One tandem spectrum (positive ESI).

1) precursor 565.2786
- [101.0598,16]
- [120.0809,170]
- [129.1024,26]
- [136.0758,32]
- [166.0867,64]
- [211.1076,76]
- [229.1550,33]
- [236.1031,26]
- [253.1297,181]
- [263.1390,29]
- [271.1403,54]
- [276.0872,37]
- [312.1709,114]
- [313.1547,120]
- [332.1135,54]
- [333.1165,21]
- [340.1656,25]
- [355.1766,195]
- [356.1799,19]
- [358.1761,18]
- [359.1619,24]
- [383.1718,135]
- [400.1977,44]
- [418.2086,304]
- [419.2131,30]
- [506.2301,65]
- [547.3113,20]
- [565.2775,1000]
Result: Low-mass fragments fit 166.0867 C9H12NO2+, 136.0758 C8H10NO+, 101.0598 C5H9O2+. Formula: undetermined. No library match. It comes off at 236 s.

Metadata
Organism or sample type: Mitsuaria sp. BK037
Instrument: Q Exactive
Study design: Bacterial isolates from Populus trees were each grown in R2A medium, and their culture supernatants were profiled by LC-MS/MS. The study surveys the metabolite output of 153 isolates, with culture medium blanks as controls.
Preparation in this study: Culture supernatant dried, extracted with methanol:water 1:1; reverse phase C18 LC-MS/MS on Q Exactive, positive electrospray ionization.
Material: culture supernatant
Medium: R2A
Extract: methanol-water (1:1)
Method: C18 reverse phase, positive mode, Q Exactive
Strain: Mitsuaria sp. BK037
Project: Populus trees 153 microbial isolates
